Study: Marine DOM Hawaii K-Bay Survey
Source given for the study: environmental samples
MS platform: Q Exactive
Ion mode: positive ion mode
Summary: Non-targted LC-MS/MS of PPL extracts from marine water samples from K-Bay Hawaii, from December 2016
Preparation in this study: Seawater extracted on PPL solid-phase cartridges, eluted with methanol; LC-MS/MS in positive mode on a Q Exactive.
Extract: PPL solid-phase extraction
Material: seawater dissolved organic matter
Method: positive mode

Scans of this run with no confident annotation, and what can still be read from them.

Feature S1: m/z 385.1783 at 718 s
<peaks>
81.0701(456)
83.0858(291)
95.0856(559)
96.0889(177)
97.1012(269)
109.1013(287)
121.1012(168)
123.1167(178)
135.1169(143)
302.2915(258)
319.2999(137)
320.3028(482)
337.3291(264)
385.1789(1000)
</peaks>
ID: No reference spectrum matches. Formula: undetermined. Small ions: 135.1169 C10H15+, 123.1167 C9H15+, 121.1012 C9H13+, 109.1013 C8H13+, 97.1012 C7H13+, 95.0856 C7H11+, 83.0858 C6H11+, 81.0701 C6H9+.

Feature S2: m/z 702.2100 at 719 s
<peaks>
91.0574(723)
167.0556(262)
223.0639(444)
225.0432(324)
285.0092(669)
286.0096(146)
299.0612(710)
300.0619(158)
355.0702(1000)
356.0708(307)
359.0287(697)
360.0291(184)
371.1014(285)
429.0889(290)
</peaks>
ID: Reads as siloxane background ion. Estimated probability 0.95.

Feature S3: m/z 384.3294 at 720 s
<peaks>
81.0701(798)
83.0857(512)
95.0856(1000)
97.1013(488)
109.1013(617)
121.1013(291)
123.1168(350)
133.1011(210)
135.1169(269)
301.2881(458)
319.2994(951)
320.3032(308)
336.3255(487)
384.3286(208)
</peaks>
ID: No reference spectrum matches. Formula: undetermined. Small ions: 135.1169 C10H15+, 133.1011 C10H13+, 123.1168 C9H15+, 121.1013 C9H13+, 109.1013 C8H13+, 97.1013 C7H13+, 95.0856 C7H11+, 83.0857 C6H11+, 81.0701 C6H9+.

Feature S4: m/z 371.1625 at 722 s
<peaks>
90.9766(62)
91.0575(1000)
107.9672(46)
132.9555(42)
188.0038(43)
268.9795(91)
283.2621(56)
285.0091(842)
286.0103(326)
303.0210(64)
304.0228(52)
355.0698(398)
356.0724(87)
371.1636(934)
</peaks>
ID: Reads as metal adduct ion. Estimated probability 0.61.

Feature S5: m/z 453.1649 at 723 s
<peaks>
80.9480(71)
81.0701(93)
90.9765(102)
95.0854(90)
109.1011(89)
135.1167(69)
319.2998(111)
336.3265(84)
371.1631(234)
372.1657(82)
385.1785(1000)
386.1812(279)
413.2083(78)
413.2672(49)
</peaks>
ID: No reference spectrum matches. Formula: undetermined. Small ions: 109.1011 C8H13+, 81.0701 C6H9+.

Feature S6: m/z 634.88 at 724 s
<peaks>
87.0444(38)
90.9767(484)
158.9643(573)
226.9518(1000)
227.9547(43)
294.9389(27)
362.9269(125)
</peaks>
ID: Reads as inorganic or metal-containing ion. Estimated probability 0.80.

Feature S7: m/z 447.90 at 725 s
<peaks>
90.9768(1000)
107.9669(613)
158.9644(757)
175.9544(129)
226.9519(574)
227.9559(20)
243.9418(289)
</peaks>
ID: Reads as inorganic or metal-containing ion. Estimated probability 0.80.

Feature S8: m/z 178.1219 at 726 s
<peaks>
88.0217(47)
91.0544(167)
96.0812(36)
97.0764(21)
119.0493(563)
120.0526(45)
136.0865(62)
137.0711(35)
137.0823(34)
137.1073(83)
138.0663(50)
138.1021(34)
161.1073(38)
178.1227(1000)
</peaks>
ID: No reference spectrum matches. Formula: undetermined. Small ions: 137.1073 C8H13N2+, 96.0812 C6H10N+, 91.0544 C7H7+. Commonly read as 91.0544 (benzyl or tropylium), though other structures fit.

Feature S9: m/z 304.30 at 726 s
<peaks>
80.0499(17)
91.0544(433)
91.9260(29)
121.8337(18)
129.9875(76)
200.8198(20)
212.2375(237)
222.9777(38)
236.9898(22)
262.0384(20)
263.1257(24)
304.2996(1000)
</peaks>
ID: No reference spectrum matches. Formula: undetermined. Small ions: 91.0544 C7H7+. Commonly read as 91.0544 (benzyl or tropylium), though other structures fit.

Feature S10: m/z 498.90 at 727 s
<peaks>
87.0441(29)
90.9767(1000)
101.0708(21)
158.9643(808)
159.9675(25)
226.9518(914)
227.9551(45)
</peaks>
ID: Probably not a sample metabolite as such: salt cluster ion, C7H3O10F6Na6+. Estimated probability 0.96.

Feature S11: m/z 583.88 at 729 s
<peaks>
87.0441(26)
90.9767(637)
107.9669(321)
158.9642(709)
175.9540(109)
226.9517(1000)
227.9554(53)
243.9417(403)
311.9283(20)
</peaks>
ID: Reads as inorganic or metal-containing ion. Estimated probability 0.80.

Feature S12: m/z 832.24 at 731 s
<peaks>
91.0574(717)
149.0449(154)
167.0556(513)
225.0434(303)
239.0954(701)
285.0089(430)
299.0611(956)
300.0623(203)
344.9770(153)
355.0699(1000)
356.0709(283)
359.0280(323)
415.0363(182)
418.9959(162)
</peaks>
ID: Reads as siloxane background ion. Estimated probability 0.95.

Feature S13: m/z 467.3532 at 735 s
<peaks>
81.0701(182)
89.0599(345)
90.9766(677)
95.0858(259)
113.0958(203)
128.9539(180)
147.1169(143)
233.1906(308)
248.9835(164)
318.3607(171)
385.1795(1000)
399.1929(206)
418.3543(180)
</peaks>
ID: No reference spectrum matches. Formula: undetermined. Small ions: 147.1169 C11H15+, 95.0858 C7H11+, 89.0599 C4H9O2+, 81.0701 C6H9+. Commonly read as 89.0599 (polyethylene glycol unit), though other structures fit.

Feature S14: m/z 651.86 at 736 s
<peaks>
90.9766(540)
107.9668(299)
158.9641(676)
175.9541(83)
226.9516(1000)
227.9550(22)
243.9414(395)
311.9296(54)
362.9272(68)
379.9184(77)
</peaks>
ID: Reads as inorganic or metal-containing ion. Estimated probability 0.80.

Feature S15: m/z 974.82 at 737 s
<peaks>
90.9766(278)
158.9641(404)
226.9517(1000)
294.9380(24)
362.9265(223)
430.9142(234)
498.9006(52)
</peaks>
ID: Probably not a sample metabolite as such: salt cluster ion, C14H10O24F6Na13+. Estimated probability 0.88.
